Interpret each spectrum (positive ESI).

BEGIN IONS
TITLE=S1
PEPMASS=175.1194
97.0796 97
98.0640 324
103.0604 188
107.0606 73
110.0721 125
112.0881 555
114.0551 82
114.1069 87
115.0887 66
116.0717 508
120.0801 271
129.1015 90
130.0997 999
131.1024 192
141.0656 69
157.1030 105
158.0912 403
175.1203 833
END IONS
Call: Ion formula probably C6H15N4O2+. May be an in-source fragment. RT = 1.2 min

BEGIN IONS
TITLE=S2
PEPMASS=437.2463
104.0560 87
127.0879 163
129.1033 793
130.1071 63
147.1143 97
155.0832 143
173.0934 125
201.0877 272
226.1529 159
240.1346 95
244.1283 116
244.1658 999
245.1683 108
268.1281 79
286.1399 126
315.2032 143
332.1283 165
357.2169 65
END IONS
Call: Fragments with one fitting formula: 129.1033 C6H13N2O+. Formula: undetermined. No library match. RT = 1.9 min

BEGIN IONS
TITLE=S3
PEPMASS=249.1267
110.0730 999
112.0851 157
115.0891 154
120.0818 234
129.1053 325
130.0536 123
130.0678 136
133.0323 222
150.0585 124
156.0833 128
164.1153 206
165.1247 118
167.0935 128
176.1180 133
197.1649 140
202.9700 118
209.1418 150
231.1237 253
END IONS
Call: Formula: undetermined. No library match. RT = 2.2 min

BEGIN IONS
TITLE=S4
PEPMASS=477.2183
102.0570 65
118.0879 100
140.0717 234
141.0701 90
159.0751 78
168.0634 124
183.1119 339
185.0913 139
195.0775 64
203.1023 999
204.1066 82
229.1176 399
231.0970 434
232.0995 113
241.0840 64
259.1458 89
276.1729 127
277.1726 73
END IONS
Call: Fragments with one fitting formula: 141.0701 C11H9+, 140.0717 C7H10NO2+. Formula: undetermined. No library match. RT = 2.7 min

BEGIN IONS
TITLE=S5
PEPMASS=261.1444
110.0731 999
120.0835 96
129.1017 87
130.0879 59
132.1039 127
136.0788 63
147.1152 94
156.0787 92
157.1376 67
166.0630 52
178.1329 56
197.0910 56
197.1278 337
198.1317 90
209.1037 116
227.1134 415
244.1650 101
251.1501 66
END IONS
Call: Ion formula probably C11H21N2O5+. A better scan would help confirm this. RT = 2.8 min

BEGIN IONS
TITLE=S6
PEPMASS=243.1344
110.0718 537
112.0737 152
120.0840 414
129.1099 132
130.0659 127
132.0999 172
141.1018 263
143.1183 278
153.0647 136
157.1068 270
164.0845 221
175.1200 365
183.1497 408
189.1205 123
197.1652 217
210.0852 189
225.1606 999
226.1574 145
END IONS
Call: Formula: undetermined. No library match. RT = 2.8 min

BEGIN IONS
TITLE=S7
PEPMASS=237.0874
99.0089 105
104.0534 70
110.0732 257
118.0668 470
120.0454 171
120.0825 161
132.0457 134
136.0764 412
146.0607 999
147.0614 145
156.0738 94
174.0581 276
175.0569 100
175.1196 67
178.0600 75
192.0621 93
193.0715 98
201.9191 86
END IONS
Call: [M+H]+ of C11H12N2O4; best candidate, uncertain: Formylkynurenine, NC(CC(=O)c1ccccc1NC=O)C(=O)O. A better scan would help confirm this. RT = 3.0 min.
Possible structures for C11H12N2O4 [M+H]+ (probability): Formylkynurenine, NC(CC(=O)c1ccccc1NC=O)C(=O)O 0.56; 4-(2-aminophenyl)-2-formamido-4-oxobutanoic acid, Nc1ccccc1C(=O)CC(NC=O)C(=O)O 0.04; something else 0.40
Annotated peaks: m/z 146.0607 C9H8NO+ (C2H5NO3 lost); m/z 136.0764 C8H10NO+; m/z 132.0457 C8H6NO+; m/z 120.0454 C7H6NO+; m/z 99.0089 C4H3O3+

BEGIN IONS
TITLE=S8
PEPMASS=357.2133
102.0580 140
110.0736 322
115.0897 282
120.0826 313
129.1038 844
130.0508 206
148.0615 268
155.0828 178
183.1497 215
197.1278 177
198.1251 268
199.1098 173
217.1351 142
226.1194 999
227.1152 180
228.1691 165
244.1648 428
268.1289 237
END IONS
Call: C16H29N4O5+; most likely C16H28N4O5 as [M+H]+. No structure assigned. RT = 3.9 min.
Annotated peaks: m/z 268.1289 C12H18N3O4+ (C4H11NO lost); m/z 227.1152 C9H15N4O3+; m/z 226.1194 C10H16N3O3+; m/z 217.1351 C13H17N2O+; m/z 198.1251 C9H16N3O2+; m/z 183.1497 C10H19N2O+; m/z 155.0828 C7H11N2O2+; m/z 148.0615 C5H10NO4+; m/z 130.0508 C5H8NO3+

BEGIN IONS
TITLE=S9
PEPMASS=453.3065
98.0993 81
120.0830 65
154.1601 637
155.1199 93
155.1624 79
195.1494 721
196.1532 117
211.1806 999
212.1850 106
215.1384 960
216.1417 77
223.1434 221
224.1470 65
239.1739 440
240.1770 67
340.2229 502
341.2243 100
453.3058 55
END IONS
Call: Fragments with one fitting formula: 154.1601 C10H20N+. Formula: undetermined. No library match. RT = 5.2 min

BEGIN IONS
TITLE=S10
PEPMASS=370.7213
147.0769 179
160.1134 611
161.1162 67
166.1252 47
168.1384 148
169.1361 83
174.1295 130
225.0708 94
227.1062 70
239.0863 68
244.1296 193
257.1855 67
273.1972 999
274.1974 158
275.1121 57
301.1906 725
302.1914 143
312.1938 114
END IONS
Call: Fragments with one fitting formula: 160.1134 C11H14N+, 147.0769 C5H11N2O3+. Formula: undetermined. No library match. RT = 6.5 min

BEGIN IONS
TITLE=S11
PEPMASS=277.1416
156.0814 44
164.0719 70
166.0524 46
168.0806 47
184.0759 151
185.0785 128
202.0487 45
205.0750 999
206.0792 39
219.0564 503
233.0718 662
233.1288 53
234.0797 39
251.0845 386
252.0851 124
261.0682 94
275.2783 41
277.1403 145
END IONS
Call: Ion formula probably C14H22NaO4+. This ion alone may not settle the call. Much of the strong signal is not assigned to this ion. RT = 7.1 min

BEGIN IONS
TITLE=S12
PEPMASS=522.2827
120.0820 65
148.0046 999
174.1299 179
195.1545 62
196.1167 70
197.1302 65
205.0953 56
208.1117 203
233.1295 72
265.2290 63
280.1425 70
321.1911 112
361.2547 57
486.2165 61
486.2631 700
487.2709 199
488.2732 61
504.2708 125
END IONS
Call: [M+Na]+ of C26H45NO6S; a weak lead is Taurodeoxycholic acid, CC(CCC(=O)NCCS(=O)(=O)O)C1CCC2C3CCC4CC(O)CCC4(C)C3CC(O)C12C or something close to it. RT = 7.2 min

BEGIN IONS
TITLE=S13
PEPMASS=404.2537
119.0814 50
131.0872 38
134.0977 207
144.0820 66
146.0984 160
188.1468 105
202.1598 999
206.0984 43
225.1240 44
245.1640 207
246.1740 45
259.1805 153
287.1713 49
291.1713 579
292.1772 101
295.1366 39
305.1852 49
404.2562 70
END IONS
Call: Fragments with one fitting formula: 144.0820 C10H10N+, 134.0977 C9H12N+. Formula: undetermined. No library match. RT = 7.3 min

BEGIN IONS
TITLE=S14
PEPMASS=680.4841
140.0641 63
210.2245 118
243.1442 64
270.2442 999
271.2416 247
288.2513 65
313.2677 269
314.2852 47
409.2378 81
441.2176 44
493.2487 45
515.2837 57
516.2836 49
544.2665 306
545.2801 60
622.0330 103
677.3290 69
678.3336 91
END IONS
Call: Ion formula probably C35H71NO9P+. RT = 8.9 min.
Annotated peaks: m/z 409.2378 C19H38O7P+; m/z 314.2852 C22H36N+; m/z 271.2416 C20H31+; m/z 270.2442 C16H32NO2+

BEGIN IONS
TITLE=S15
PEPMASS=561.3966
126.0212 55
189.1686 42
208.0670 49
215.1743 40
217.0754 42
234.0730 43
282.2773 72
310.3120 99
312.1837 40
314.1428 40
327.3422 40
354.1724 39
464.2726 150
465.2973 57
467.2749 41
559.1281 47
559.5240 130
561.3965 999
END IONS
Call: Ion formula probably C28H58NaO9+. This ion alone may not settle the call. RT = 9.1 min

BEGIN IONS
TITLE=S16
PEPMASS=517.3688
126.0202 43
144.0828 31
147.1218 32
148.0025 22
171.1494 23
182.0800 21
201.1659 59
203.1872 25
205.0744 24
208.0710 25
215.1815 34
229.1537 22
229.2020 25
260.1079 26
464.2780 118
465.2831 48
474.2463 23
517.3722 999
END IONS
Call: Ion formula probably C26H54NaO8+. This ion alone may not settle the call. RT = 9.1 min

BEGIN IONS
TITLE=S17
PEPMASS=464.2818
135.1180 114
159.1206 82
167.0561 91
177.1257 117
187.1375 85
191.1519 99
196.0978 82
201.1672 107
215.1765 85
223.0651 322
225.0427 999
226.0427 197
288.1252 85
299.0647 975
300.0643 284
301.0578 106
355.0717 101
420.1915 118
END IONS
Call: Ion formula probably C26H42NO4S+. RT = 9.1 min

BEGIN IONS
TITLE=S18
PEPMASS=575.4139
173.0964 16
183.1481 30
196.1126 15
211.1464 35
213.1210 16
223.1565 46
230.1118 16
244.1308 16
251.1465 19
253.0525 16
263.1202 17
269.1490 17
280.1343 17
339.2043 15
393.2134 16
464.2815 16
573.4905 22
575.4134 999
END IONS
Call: Ion formula probably C29H60NaO9+. This ion alone may not settle the call. RT = 9.4 min

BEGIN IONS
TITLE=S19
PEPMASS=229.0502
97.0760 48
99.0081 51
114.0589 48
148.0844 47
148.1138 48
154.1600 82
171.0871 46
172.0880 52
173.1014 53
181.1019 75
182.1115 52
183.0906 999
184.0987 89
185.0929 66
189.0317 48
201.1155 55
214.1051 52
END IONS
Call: Formula: undetermined. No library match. RT = 9.4 min

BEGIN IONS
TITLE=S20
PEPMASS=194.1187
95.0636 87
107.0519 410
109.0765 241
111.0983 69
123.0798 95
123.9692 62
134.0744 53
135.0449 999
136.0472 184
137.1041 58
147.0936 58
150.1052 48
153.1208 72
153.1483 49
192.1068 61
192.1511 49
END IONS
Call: Losses from the precursor: C3H9N to 135.0449. Formula: undetermined. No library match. RT = 13.0 min

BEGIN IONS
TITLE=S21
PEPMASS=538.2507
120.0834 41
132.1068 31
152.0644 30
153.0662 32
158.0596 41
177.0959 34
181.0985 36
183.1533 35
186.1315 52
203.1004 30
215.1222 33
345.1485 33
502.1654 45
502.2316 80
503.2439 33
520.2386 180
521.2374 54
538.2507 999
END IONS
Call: Losses from the precursor: 2 H2O to 502.2316. Formula: undetermined. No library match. RT = 13.2 min

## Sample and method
Instrument: maXis
Method: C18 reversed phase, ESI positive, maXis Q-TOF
Run type: medium control
Medium: BHI liquid medium
Title: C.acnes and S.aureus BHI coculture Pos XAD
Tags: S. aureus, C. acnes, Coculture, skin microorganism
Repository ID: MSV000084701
